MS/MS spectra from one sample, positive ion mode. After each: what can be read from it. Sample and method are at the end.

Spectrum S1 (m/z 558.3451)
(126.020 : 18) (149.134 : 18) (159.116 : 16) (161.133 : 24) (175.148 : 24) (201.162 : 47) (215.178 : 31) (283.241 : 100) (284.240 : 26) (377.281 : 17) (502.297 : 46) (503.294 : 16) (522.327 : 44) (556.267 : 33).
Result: C29H52NO7S+; most likely C29H51NO7S as [M+H]+. No structure assigned. Estimated probability 0.88. Eluted at 5.2 min.
Peak formulas, by exact mass: 126.020 C2H8NO3S+; 149.134 C11H17+; 159.116 C12H15+; 161.133 C12H17+; 175.148 C13H19+; 201.162 C15H21+; 215.178 C16H23+; 283.241 C21H31+; 377.281 C27H37O+; 522.327 C29H48NO5S+ (loss of 2 H2O)

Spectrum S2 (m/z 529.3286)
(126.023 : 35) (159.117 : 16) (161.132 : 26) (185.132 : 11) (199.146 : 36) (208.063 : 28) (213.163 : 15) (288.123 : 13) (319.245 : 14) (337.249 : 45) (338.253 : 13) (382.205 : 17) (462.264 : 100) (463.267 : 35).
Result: Ion formula probably C27H49N2O6S+. This ion alone may not settle the call. Estimated probability 0.69. Eluted at 5.2 min.
Peak formulas, by exact mass: 126.023 C2H8NO3S+; 159.117 C12H15+; 161.132 C12H17+; 185.132 C14H17+; 208.063 C7H14NO4S+; 213.163 C16H21+; 382.205 C20H32NO4S+; 462.264 C26H40NO4S+ (loss of CH9NO2)

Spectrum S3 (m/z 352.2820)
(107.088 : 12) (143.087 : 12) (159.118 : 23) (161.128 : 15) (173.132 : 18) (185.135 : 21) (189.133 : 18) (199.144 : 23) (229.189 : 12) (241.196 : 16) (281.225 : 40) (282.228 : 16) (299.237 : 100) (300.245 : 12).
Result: Ion formula probably C21H38NO3+. Estimated probability 0.76. Eluted at 5.3 min.
Ranked candidates: 5alpha-pregnan-3alpha,11beta-diol-20-one, CC(=O)C1CCC2C3CCC4CC(O)CCC4(C)C3C(O)CC12C as [M+NH4]+: 0.15; 3alpha,12alpha-Dihydroxy-5beta-pregnan-20-one, CC(=O)C1CCC2C3CCC4CC(O)CCC4(C)C3CC(O)C12C as [M+NH4]+: 0.04; CC(O)C1CCC2(N)C3CCC4CC(O)CCC4(C)C3CC(O)C12C as [M+H]+: 0.04; other: 0.77
Peak formulas, by exact mass: 143.087 C11H11+; 159.118 C12H15+; 173.132 C13H17+; 241.196 C18H25+; 281.225 C21H29+ (loss of H9NO3); 299.237 C21H31O+ (loss of 2 H2O + NH3)

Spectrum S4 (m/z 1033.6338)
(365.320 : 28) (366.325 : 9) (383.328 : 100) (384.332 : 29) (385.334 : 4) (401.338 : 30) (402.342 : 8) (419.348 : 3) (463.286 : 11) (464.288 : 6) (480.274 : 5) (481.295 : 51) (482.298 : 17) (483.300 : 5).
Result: Ion formula probably C54H97O14S2+. Estimated probability 0.57. Eluted at 5.4 min.
Peak formulas, by exact mass: 383.328 C27H43O+; 401.338 C27H45O2+

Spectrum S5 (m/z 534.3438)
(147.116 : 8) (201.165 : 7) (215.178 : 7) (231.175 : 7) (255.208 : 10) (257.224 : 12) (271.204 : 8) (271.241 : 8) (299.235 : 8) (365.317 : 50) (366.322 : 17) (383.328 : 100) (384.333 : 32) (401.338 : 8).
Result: Ion formula probably C27H52NO7S+. Eluted at 5.4 min.

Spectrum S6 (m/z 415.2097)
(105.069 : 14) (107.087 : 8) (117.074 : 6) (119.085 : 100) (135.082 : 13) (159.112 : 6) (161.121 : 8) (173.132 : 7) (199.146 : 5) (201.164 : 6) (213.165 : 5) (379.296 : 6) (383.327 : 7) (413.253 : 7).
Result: Ion formula probably C24H31O6+. Estimated probability 0.79. Eluted at 5.4 min.
Peak formulas, by exact mass: 105.069 C8H9+; 119.085 C9H11+; 173.132 C13H17+; 199.146 C15H19+; 201.164 C15H21+; 213.165 C16H21+

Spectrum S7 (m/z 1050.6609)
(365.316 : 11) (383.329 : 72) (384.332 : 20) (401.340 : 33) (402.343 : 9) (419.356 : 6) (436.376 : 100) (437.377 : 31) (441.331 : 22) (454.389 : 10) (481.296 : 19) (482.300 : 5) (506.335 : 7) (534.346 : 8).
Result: C54H100NO14S2+; most likely C27H48O7S as [2M+NH4]+. No structure assigned. Class: Steroids and steroid derivatives. This ion alone may not settle the call. Estimated probability 0.85. Eluted at 5.5 min.
Peak formulas, by exact mass: 365.316 C27H41+; 383.329 C27H43O+; 436.376 C27H50NO3+; 441.331 C29H45O3+; 454.389 C27H52NO4+

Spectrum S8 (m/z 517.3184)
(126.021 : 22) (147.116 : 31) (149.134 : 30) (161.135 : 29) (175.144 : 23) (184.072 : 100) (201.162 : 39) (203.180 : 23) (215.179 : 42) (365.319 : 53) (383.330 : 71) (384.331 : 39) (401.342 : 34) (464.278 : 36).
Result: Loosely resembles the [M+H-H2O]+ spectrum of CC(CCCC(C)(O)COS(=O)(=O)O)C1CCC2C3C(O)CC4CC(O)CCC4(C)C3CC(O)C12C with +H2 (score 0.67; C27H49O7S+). Eluted at 5.5 min.

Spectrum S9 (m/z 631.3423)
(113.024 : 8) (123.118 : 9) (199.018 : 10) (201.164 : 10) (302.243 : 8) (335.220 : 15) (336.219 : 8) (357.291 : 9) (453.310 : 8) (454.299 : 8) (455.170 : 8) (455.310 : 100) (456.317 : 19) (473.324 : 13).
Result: Ion formula probably C33H52NaO10+. Estimated probability 0.52. Eluted at 5.6 min.
Peak formulas, by exact mass: 113.024 C5H5O3+; 123.118 C9H15+; 201.164 C15H21+; 455.310 C27H44NaO4+

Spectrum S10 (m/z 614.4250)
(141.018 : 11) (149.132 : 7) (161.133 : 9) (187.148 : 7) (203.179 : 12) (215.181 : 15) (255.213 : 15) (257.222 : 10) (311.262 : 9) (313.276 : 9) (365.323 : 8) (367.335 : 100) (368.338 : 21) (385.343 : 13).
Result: C33H60NO9+; most likely C33H56O9 as [M+NH4]+. No structure assigned. Much of the strong signal is not assigned to this ion. Eluted at 5.7 min.

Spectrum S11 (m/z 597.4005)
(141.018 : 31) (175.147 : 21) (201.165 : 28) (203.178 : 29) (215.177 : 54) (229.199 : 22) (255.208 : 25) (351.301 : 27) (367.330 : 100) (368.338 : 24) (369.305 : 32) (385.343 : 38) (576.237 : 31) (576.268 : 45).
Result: Ion formula probably C33H57O9+. A better scan would help confirm this. Eluted at 5.7 min.

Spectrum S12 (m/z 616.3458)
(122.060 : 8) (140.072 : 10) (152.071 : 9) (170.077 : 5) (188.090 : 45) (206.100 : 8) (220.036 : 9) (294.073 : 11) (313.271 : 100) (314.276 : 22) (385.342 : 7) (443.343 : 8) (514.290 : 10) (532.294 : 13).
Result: C27H55NO12P+; most likely C27H54NO12P as [M+H]+. No structure assigned. Estimated probability 0.88. Eluted at 5.8 min.
Ranked candidates for C27H54NO12P [M+H]+: CCCCCCCCCCCCCCCC(=O)OCC(O)COP(=O)(O)OCCNCC1(O)OCC(O)C(O)C1O: 0.41; CCCCCCCCCCCCCCCC(=O)OC(CO)COP(=O)(O)OCCNCC1(O)OCC(O)C(O)C1O: 0.13; other: 0.46
Peak formulas, by exact mass: 122.060 C7H8NO+; 140.072 C7H10NO2+; 152.071 C8H10NO2+; 188.090 C8H14NO4+; 206.100 C8H16NO5+; 220.036 C7H11NO5P+; 313.271 C19H37O3+

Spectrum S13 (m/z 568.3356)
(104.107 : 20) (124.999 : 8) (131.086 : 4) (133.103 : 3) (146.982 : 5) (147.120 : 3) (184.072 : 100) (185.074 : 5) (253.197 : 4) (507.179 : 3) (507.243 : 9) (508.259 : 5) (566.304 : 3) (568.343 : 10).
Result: A weak lead: LPC 22:6, C30H50NO7P, [M+H]+. Estimated probability 0.50. Eluted at 5.8 min.
Peak formulas, by exact mass: 104.107 C5H14NO+; 124.999 C2H6O4P+; 184.072 C5H15NO4P+; 568.343 C30H51NO7P+ precursor

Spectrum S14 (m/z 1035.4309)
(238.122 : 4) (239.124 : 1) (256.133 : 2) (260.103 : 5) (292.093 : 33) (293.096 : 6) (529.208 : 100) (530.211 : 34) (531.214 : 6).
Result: Composition C64H60N4NaO8+; not identified further. Much of the strong signal is not assigned to this ion. Eluted at 6.0 min.

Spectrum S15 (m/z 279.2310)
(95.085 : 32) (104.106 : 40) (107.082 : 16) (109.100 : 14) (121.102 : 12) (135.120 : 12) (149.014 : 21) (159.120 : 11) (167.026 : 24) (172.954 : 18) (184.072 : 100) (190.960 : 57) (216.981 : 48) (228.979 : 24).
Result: Small ions: 121.102 C9H13+. Eluted at 6.1 min.

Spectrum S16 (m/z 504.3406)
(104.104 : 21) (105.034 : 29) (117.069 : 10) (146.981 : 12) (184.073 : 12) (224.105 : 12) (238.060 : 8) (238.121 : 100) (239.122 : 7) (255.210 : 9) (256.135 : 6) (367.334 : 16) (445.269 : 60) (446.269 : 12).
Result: C24H52NNaO6P+; most likely C24H52NO6P as [M+Na]+. No structure assigned. Class: Glycerophospholipids. A better scan would help confirm this. Estimated probability 0.73. Eluted at 6.1 min.
Peak formulas, by exact mass: 105.034 C7H5O+; 117.069 C9H9+; 146.981 C2H5NaO4P+; 445.269 C21H43NaO6P+ (loss of C3H9N)

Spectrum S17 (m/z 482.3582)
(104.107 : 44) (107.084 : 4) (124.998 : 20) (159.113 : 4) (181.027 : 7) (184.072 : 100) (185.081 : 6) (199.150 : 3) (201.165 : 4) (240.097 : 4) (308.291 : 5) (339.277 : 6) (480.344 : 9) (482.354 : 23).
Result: Likely the lipid LPC O-16:0 (C24H52NO6P, [M+H]+). Estimated probability 0.71. Eluted at 6.1 min.
Peak formulas, by exact mass: 104.107 C5H14NO+; 124.998 C2H6O4P+; 184.072 C5H15NO4P+; 201.165 C15H21+; 240.097 C8H19NO5P+; 482.354 C24H53NO6P+ precursor

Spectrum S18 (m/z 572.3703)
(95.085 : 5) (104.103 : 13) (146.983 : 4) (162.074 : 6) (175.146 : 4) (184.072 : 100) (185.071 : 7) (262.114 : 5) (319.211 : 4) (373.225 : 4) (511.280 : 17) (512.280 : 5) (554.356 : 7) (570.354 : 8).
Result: Likely the lipid LPC 22:4 (C30H54NO7P, [M+H]+). Estimated probability 0.84. Eluted at 6.2 min.
Peak formulas, by exact mass: 95.085 C7H11+; 146.983 C4H4O4P+; 162.074 C6H12NO4+; 175.146 C13H19+; 184.072 C5H15NO4P+; 554.356 C30H53NO6P+ (loss of H2O)

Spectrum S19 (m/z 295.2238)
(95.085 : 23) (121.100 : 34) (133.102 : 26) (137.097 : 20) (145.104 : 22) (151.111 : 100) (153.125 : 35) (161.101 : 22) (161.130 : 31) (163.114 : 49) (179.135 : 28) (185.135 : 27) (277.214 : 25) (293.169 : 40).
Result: Ion formula probably C18H31O3+. Much of the strong signal is not assigned to this ion. Eluted at 6.2 min.

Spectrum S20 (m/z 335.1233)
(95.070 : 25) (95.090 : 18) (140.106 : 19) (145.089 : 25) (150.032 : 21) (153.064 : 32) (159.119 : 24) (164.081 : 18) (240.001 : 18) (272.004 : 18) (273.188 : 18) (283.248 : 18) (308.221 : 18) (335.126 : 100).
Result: Composition C19H20NaO4+; not identified further. This ion alone may not settle the call. Much of the strong signal is not assigned to this ion. Eluted at 6.4 min.

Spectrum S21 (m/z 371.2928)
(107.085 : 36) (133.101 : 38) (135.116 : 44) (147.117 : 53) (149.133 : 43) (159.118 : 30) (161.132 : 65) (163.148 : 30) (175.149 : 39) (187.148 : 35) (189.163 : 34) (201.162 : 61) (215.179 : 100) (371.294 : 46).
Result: [M+H-2H2O]+ of C25H42O4; probably Methyl Deoxycholate, COC(=O)CCC(C)C1CCC2C3CCC4CC(O)CCC4(C)C3CC(O)C12C or a near isomer. Class: Steroids and steroid derivatives. Estimated probability 0.73. Eluted at 6.4 min.
Ranked candidates: Methyl Deoxycholate, COC(=O)CCC(C)C1CCC2C3CCC4CC(O)CCC4(C)C3CC(O)C12C as [M+H-2H2O]+: 0.22; COC(=O)CCC(C)C1CCC2C3CCC4CC(O)CCC4(C)C3C(O)CC12C as [M+H-2H2O]+: 0.06; COC(=O)CCC(C)C1CCC2C3C(O)CC4CC(O)CCC4(C)C3CCC12C as [M+H-2H2O]+: 0.06; COC1CCC2(C)C(CCC3C2CC(O)C2(C)C(C(C)CCC(=O)O)CCC32)C1 as [M+H-2H2O]+: 0.04; COC(=O)CCC(C)C1CCC2C3CCC4C=CCCC4(C)C3CC(O)C12C as [M+H-H2O]+: 0.04; other: 0.58
Peak formulas, by exact mass: 107.085 C8H11+; 133.101 C10H13+; 135.116 C10H15+; 147.117 C11H15+; 149.133 C11H17+; 161.132 C12H17+; 163.148 C12H19+; 175.149 C13H19+; 187.148 C14H19+; 189.163 C14H21+; 201.162 C15H21+; 215.179 C16H23+; 371.294 C25H39O2+ precursor

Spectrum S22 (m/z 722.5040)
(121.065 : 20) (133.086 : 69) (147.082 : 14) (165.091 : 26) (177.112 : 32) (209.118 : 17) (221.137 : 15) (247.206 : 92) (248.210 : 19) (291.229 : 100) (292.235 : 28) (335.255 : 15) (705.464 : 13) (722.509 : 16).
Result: Tentatively CCCCCCCCCc1ccc(OCCOCCOCCOCCOCCOCCOCCOCCOCCOCCOCCO)cc1 or a related isomer (C37H68O12, [M+NH4]+). Class: Phenol ethers. Estimated probability 0.52. Eluted at 6.5 min.
Ranked candidates for C37H68O12 [M+NH4]+: CCCCCCCCCc1ccc(OCCOCCOCCOCCOCCOCCOCCOCCOCCOCCOCCO)cc1: 0.39; CCCCCCC(C)(C)c1ccc(OCCOCCOCCOCCOCCOCCOCCOCCOCCOCCOCCO)cc1: 0.05; CCC(C)CCC(CC)c1ccc(OCCOCCOCCOCCOCCOCCOCCOCCOCCOCCOCCO)cc1: 0.05; CCCCCC(C)(CC)c1ccc(OCCOCCOCCOCCOCCOCCOCCOCCOCCOCCOCCO)cc1: 0.04; other: 0.47
Peak formulas, by exact mass: 121.065 C8H9O+; 133.086 C6H13O3+; 165.091 C10H13O2+; 177.112 C8H17O4+; 209.118 C12H17O3+; 221.137 C10H21O5+; 247.206 C17H27O+; 291.229 C19H31O2+; 335.255 C21H35O3+; 722.509 C37H72NO12+ precursor

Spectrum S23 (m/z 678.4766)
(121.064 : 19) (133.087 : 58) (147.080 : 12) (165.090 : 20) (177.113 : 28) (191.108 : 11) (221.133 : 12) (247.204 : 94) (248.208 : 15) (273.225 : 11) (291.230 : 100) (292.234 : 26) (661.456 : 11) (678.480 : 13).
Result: Tentatively CCCCCCCCCc1ccc(OCCOCCOCCOCCOCCOCCOCCOCCOCCOCCO)cc1 or a related isomer (C35H64O11, [M+NH4]+). Estimated probability 0.50. Eluted at 6.5 min.
Ranked candidates for C35H64O11 [M+NH4]+: CCCCCCCCCc1ccc(OCCOCCOCCOCCOCCOCCOCCOCCOCCOCCO)cc1: 0.27; CCCCCCC(C)(C)c1ccc(OCCOCCOCCOCCOCCOCCOCCOCCOCCOCCO)cc1: 0.16; CC(C)CC(C)CC(C)c1ccc(OCCOCCOCCOCCOCCOCCOCCOCCOCCOCCO)cc1: 0.04; other: 0.53
Peak formulas, by exact mass: 121.064 C8H9O+; 133.087 C6H13O3+; 147.080 C10H11O+; 165.090 C10H13O2+; 177.113 C8H17O4+; 191.108 C12H15O2+; 221.133 C17H17+; 247.204 C17H27O+; 291.230 C19H31O2+; 661.456 C35H65O11+ (loss of NH3); 678.480 C35H68NO11+ precursor

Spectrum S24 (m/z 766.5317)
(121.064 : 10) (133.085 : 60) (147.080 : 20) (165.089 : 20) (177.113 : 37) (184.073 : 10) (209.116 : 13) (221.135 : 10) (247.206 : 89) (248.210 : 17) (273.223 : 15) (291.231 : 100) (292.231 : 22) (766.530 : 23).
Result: Tentatively CCCCCCCCCc1ccc(OCCOCCOCCOCCOCCOCCOCCOCCOCCOCCOCCOCCO)cc1 or a related isomer (C39H72O13, [M+NH4]+). Estimated probability 0.52. Eluted at 6.5 min.
Ranked candidates for C39H72O13 [M+NH4]+: CCCCCCCCCc1ccc(OCCOCCOCCOCCOCCOCCOCCOCCOCCOCCOCCOCCO)cc1: 0.36; CCC(C)CCC(CC)c1ccc(OCCOCCOCCOCCOCCOCCOCCOCCOCCOCCOCCOCCO)cc1: 0.04; CCCCCCC(C)(C)c1ccc(OCCOCCOCCOCCOCCOCCOCCOCCOCCOCCOCCOCCO)cc1: 0.03; other: 0.57
Peak formulas, by exact mass: 121.064 C8H9O+; 133.085 C6H13O3+; 147.080 C10H11O+; 165.089 C10H13O2+; 177.113 C8H17O4+; 209.116 C12H17O3+; 221.135 C10H21O5+; 247.206 C17H27O+; 273.223 C19H29O+; 291.231 C19H31O2+; 766.530 C39H76NO13+ precursor

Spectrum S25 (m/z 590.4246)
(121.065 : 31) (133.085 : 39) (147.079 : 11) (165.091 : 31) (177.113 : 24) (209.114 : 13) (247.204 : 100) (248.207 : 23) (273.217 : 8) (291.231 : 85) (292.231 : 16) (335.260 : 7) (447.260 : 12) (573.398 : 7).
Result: Tentatively CCCCCCCCCc1ccc(OCCOCCOCCOCCOCCOCCOCCOCCO)cc1 or a related isomer (C31H56O9, [M+NH4]+). Class: Benzene and substituted derivatives. Estimated probability 0.52. Eluted at 6.5 min.
Ranked candidates for C31H56O9 [M+NH4]+: CCCCCCC(C)(C)c1ccc(OCCOCCOCCOCCOCCOCCOCCOCCO)cc1: 0.19; CCCCCCCCCc1ccc(OCCOCCOCCOCCOCCOCCOCCOCCO)cc1: 0.19; other: 0.62
Peak formulas, by exact mass: 121.065 C8H9O+; 147.079 C10H11O+; 165.091 C10H13O2+; 247.204 C17H27O+; 291.231 C19H31O2+; 447.260 C22H39O9+; 573.398 C31H57O9+ (loss of NH3)

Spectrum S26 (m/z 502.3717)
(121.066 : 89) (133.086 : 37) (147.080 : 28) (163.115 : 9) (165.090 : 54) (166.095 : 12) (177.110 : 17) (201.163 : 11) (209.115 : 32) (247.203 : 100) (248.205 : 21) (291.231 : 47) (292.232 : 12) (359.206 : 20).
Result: Tentatively CCCCCCCCCc1ccc(OCCOCCOCCOCCOCCOCCO)cc1 or a related isomer (C27H48O7, [M+NH4]+). Estimated probability 0.51. Eluted at 6.5 min.
Ranked candidates for C27H48O7 [M+NH4]+: CCCCCCCCCc1ccc(OCCOCCOCCOCCOCCOCCO)cc1: 0.37; CCCCCCC(C)(C)c1ccc(OCCOCCOCCOCCOCCOCCO)cc1: 0.29; CCC(C)CCC(CC)c1ccc(OCCOCCOCCOCCOCCOCCO)cc1: 0.04; other: 0.30
Peak formulas, by exact mass: 121.066 C8H9O+; 147.080 C10H11O+; 165.090 C10H13O2+; 201.163 C15H21+; 209.115 C12H17O3+; 247.203 C17H27O+; 359.206 C18H31O7+

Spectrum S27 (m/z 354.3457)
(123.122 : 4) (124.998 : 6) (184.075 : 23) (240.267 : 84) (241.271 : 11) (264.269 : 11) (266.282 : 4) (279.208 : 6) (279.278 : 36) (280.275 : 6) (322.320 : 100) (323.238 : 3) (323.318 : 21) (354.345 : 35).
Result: Ranked ion formulas (unconfirmed): C21H44N3O+ 0.35. Neutral losses: CH4O to 322.320. Eluted at 6.6 min.

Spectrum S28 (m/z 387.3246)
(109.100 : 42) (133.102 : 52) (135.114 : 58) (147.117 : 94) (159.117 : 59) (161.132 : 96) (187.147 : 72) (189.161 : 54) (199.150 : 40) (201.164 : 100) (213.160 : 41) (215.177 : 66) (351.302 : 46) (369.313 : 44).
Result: C26H43O2+; most likely C26H46O4 as [M+H-2H2O]+. No structure assigned. Estimated probability 0.73. Eluted at 6.6 min.
Ranked candidates: CC(O)C(O)CCC(C)C1CCC2C3C(O)CC4CC(O)CCC4(C)C3CCC12C as [M+H-2H2O]+ (in silico): 0.06; CC(=O)C(C)CC(C)C1CCC2C3C(O)CC4CC(O)CCC4(C)C3CCC12C as [M+H-H2O]+: 0.04; CC(CCC(O)CCO)C1CCC2C3C(O)CC4CC(O)CCC4(C)C3CCC12C as [M+H-2H2O]+ (in silico): 0.04; other: 0.86
Peak formulas, by exact mass: 109.100 C8H13+; 133.102 C10H13+; 147.117 C11H15+; 159.117 C12H15+; 161.132 C12H17+; 187.147 C14H19+; 189.161 C14H21+; 199.150 C15H19+; 201.164 C15H21+; 215.177 C16H23+; 351.302 C26H39+ (loss of 2 H2O); 369.313 C26H41O+ (loss of H2O)

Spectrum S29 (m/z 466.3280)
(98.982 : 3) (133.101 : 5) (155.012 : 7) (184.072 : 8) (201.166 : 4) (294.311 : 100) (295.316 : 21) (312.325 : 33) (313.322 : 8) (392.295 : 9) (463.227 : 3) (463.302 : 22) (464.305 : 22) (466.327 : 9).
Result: Composition C23H49NO6P+; not identified further. Eluted at 6.6 min.

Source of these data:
Source given for the study: animalia
MS platform: maXis
Preparation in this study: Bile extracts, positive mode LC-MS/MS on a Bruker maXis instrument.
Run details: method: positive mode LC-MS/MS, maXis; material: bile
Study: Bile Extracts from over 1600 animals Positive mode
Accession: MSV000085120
